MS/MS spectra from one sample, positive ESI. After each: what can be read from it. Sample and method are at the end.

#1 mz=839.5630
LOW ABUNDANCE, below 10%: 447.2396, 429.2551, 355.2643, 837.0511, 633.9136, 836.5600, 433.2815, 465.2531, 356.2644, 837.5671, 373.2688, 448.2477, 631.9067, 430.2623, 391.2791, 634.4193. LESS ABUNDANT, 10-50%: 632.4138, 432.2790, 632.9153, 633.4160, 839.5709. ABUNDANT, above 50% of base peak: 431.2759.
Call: Ion formula probably C48H80NaO10+. This scan alone may not settle the call. It comes off at 323 s.

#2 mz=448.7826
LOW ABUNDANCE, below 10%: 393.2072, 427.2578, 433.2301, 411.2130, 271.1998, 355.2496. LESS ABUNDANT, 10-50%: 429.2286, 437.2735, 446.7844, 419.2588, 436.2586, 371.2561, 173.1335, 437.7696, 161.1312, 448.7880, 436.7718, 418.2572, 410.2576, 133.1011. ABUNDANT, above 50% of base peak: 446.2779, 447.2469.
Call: Small ions: 133.1011 C10H13+. It comes off at 323 s.

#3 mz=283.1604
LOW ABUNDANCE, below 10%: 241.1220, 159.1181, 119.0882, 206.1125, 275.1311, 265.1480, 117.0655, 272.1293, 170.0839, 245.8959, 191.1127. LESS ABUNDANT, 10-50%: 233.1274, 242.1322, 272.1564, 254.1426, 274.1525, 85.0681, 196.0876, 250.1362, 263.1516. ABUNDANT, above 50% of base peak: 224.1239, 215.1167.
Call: Ion formula probably C12H24N2NaO4+. This scan alone may not settle the call. It comes off at 323 s.

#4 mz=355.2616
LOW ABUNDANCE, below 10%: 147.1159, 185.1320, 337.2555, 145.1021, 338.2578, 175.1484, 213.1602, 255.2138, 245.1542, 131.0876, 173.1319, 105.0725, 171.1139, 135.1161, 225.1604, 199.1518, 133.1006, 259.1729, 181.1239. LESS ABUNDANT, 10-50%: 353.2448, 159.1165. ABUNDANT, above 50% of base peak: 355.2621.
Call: Ion formula C24H35O2+; adduct and structure open. Possibly formed in the source. It comes off at 324 s.

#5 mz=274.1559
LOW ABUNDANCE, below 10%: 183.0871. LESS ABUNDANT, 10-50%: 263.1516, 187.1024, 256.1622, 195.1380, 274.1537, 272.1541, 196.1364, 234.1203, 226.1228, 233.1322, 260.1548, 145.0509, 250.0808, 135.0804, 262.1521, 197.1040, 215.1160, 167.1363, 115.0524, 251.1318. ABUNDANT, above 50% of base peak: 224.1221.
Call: Small ions: 135.0804 C9H11O+. It comes off at 324 s.

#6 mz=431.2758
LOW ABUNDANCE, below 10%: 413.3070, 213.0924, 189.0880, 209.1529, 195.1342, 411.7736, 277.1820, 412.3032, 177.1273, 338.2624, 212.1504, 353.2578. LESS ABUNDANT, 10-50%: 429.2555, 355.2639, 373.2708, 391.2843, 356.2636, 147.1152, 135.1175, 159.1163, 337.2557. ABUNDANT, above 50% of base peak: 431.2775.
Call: Small ions: 159.1163 C12H15+, 135.1175 C10H15+. It comes off at 324 s.

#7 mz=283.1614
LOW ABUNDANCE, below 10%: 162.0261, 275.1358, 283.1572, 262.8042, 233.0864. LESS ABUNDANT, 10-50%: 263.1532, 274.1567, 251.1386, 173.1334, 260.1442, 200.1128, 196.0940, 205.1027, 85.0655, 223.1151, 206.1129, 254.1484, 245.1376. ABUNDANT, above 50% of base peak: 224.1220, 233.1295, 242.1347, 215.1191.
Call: Ion formula probably C12H24N2NaO4+. This scan alone may not settle the call. Some main peaks are unassigned, so the spectrum may be mixed. It comes off at 324 s.

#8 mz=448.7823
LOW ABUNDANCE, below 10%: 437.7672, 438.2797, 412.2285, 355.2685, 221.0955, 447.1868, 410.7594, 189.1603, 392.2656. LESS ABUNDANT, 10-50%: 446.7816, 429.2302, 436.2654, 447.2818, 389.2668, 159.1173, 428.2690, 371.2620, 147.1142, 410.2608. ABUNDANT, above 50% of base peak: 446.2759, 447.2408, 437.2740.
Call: Small ions: 159.1173 C12H15+. It comes off at 324 s.

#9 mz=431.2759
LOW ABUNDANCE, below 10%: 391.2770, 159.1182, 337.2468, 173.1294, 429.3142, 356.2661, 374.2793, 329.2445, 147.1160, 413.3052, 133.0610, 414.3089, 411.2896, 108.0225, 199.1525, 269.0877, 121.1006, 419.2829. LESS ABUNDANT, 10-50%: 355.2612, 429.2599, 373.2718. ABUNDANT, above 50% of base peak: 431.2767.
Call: Ion formula probably C24H40NaO5+. It comes off at 326 s.
Peak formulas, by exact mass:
  m/z 121.1006 C9H13+
  m/z 133.0610 C7H10NaO+
  m/z 147.1160 C11H15+
  m/z 337.2468 C22H34NaO+
  m/z 431.2767 C24H40NaO5+ precursor

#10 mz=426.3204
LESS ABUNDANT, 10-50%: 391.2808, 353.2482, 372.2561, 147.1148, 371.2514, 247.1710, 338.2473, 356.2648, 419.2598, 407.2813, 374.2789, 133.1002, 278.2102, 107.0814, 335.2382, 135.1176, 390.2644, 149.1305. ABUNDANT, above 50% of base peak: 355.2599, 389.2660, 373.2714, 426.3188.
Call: Ion C24H44NO5+, likely [M+NH4]+ of C24H40O5; structure open. It comes off at 326 s.

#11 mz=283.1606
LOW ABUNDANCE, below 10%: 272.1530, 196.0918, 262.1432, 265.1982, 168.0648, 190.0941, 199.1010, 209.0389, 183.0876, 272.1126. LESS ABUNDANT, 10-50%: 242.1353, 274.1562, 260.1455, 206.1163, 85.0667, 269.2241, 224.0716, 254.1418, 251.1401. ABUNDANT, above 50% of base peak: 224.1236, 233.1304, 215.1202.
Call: Ion formula probably C12H24N2NaO4+. This scan alone may not settle the call. Some main peaks are unassigned, so the spectrum may be mixed. It comes off at 326 s.

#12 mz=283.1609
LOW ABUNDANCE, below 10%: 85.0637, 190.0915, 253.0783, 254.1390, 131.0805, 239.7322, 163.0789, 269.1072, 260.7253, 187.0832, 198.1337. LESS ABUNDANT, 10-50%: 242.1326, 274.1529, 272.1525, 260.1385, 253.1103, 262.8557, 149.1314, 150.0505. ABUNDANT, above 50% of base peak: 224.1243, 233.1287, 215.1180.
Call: Ion formula probably C12H24N2NaO4+. This scan alone may not settle the call. Some main peaks are unassigned, so the spectrum may be mixed. It comes off at 327 s.

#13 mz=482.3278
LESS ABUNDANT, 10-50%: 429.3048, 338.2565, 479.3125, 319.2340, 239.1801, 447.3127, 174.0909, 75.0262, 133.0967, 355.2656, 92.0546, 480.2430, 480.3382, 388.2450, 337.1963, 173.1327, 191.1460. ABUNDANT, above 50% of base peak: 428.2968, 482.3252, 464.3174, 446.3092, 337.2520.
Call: Tentatively CSCCNC(=O)CCC(C)C1CCC2C3C(O)CC4CC(O)CCC4(C)C3CC(O)C12C or a related isomer (C27H47NO4S, [M+H]+). Class: Steroids and steroid derivatives. This scan alone may not settle the call. It comes off at 327 s.
Structure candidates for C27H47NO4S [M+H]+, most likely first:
  CSCCNC(=O)CCC(C)C1CCC2C3C(O)CC4CC(O)CCC4(C)C3CC(O)C12C, p=0.37
  CSCCNC(=O)CCC(C)C1CCC2C3C(O)C(O)C4CC(O)CCC4(C)C3CCC12C, p=0.11
  other, p=0.52
Peak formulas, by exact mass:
  m/z 75.0262 C3H7S+
  m/z 173.1327 C13H17+
  m/z 174.0909 C11H12NO+
  m/z 191.1460 C10H23OS+
  m/z 239.1801 C18H23+
  m/z 319.2340 C20H33NS+•
  m/z 337.2520 C24H33O+
  m/z 355.2656 C21H39O2S+
  m/z 428.2968 C27H42NOS+
  m/z 446.3092 C27H44NO2S+
  m/z 464.3174 C27H46NO3S+
  m/z 482.3252 C27H48NO4S+ precursor

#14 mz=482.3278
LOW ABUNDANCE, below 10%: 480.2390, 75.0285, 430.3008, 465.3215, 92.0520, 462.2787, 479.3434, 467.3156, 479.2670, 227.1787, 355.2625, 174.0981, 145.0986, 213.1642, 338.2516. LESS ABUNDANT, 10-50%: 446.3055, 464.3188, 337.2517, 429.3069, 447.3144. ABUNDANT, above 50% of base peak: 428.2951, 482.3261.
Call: Tentatively CSCCNC(=O)CCC(C)C1CCC2C3C(O)CC4CC(O)CCC4(C)C3CC(O)C12C or a related isomer (C27H47NO4S, [M+H]+). Class: Steroids and steroid derivatives. It comes off at 328 s.
Structure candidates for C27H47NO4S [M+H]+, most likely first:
  CSCCNC(=O)CCC(C)C1CCC2C3C(O)CC4CC(O)CCC4(C)C3CC(O)C12C, p=0.41
  CSCCNC(=O)CCC(C)C1CCC2C3C(O)C(O)C4CC(O)CCC4(C)C3CCC12C, p=0.12
  other, p=0.47
Peak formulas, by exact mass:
  m/z 92.0520 C3H10NS+
  m/z 213.1642 C16H21+
  m/z 227.1787 C17H23+
  m/z 337.2517 C24H33O+
  m/z 338.2516 C20H36NOS+
  m/z 355.2625 C24H35O2+
  m/z 428.2951 C27H42NOS+
  m/z 429.3069 C27H43NOS+•
  m/z 446.3055 C27H44NO2S+
  m/z 447.3144 C27H45NO2S+•
  m/z 464.3188 C27H46NO3S+
  m/z 482.3261 C27H48NO4S+ precursor

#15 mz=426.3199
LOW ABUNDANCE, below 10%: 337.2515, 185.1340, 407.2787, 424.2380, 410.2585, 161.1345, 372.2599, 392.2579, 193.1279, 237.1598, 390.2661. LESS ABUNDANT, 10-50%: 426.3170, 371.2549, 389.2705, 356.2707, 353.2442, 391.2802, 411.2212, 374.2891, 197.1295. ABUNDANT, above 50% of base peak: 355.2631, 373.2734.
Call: Likely cholic acid, CC(CCC(=O)O)C1CCC2C3C(O)CC4CC(O)CCC4(C)C3CC(O)C12C or a close isomer (C24H40O5, [M+NH4]+). This scan alone may not settle the call. It comes off at 328 s.
Structure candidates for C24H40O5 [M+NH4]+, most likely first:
  cholic acid, CC(CCC(=O)O)C1CCC2C3C(O)CC4CC(O)CCC4(C)C3CC(O)C12C, p=0.26
  Muricholic acid, CC(CCC(=O)O)C1CCC2C3C(O)C(O)C4CC(O)CCC4(C)C3CCC12C, p=0.13
  other, p=0.61
Peak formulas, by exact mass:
  m/z 337.2515 C24H33O+
  m/z 355.2631 C24H35O2+
  m/z 356.2707 C24H36O2+•
  m/z 373.2734 C24H37O3+
  m/z 374.2891 C20H40NO5+
  m/z 426.3170 C24H44NO5+ precursor

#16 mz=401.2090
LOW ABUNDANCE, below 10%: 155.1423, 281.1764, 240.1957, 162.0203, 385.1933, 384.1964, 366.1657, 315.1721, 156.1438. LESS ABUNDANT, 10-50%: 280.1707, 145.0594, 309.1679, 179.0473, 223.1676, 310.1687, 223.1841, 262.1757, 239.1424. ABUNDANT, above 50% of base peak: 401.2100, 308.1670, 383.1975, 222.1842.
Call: Ion C19H33N2O5S+, likely [M+H]+ of C19H32N2O5S; structure open. It comes off at 330 s.
Peak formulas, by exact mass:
  m/z 145.0594 C5H9N2O3+
  m/z 155.1423 C10H19O+
  m/z 222.1842 C14H24NO+
  m/z 223.1676 C14H23O2+
  m/z 240.1957 C14H26NO2+
  m/z 280.1707 C16H26NOS+
  m/z 308.1670 C17H26NO2S+
  m/z 315.1721 C15H27N2O3S+
  m/z 383.1975 C19H31N2O4S+
  m/z 401.2100 C19H33N2O5S+ precursor

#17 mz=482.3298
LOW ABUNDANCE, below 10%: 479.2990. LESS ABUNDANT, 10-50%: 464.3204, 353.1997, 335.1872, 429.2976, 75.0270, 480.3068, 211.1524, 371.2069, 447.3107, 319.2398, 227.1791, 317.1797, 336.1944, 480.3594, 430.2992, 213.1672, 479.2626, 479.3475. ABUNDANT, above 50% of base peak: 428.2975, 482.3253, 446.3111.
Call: Ion formula C27H48NO4S+; adduct and structure open. This scan alone may not settle the call. It comes off at 330 s.

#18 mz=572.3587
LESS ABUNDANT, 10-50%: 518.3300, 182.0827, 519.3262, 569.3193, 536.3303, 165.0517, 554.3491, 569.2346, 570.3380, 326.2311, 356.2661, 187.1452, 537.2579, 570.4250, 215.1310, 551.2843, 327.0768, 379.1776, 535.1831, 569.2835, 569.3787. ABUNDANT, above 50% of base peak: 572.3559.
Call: Ion formula C33H50NO7+; adduct and structure open. This scan alone may not settle the call. It comes off at 332 s.

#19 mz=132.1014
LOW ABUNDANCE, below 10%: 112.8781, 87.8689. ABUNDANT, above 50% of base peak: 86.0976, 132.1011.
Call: Ion formula C6H14NO2+; adduct and structure open. This scan alone may not settle the call. It comes off at 332 s.

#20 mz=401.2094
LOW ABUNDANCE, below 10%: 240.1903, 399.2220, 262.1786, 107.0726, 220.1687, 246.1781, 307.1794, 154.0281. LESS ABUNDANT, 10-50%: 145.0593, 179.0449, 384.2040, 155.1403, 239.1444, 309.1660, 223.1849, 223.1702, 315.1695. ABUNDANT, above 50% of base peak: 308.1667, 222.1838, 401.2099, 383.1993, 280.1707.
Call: Ion C19H33N2O5S+, likely [M+H]+ of C19H32N2O5S; structure open. It comes off at 332 s.
Peak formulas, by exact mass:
  m/z 145.0593 C5H9N2O3+
  m/z 179.0449 C8H7N2O3+
  m/z 220.1687 C14H22NO+
  m/z 222.1838 C14H24NO+
  m/z 239.1444 C14H23OS+
  m/z 262.1786 C16H24NO2+
  m/z 280.1707 C16H26NOS+
  m/z 308.1667 C17H26NO2S+
  m/z 315.1695 C18H23N2O3+
  m/z 383.1993 C19H31N2O4S+
  m/z 401.2099 C19H33N2O5S+ precursor

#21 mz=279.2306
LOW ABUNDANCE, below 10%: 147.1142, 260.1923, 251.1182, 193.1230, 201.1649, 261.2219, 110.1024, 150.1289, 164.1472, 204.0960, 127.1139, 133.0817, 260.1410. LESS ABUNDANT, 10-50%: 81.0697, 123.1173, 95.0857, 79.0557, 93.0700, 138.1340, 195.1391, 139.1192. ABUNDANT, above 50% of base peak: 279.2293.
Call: Ion formula C18H31O2+; adduct and structure open. It comes off at 333 s.

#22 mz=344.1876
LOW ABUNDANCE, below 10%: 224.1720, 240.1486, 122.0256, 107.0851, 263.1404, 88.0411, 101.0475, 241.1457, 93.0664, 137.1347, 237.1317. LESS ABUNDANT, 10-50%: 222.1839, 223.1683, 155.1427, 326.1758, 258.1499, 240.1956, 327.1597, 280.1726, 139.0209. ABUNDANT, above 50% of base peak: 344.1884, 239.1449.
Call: Ion C17H30NO4S+, likely [M+H]+ of C17H29NO4S; structure open. It comes off at 333 s.
Peak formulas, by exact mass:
  m/z 107.0851 C8H11+
  m/z 122.0256 C3H8NO2S+
  m/z 139.0209 C7H7OS+
  m/z 155.1427 C10H19O+
  m/z 222.1839 C14H24NO+
  m/z 223.1683 C14H23O2+
  m/z 237.1317 C14H21OS+
  m/z 239.1449 C14H23OS+
  m/z 240.1956 C14H26NO2+
  m/z 258.1499 C13H24NO2S+
  m/z 280.1726 C16H26NOS+
  m/z 326.1758 C17H28NO3S+
  m/z 327.1597 C17H27O4S+
  m/z 344.1884 C17H30NO4S+ precursor

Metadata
Species: Mus musculus
Mass spectrometer: maXis
Run details: material: feces; extract: ethanol-water (9:1); method: reverse phase C18, ESI positive, maXis Impact HD; time: 6 months; strain: C57Bl/6; health: T1d, NASH driven HCC; antibiotics: none; treatment: high-fat diet
Study: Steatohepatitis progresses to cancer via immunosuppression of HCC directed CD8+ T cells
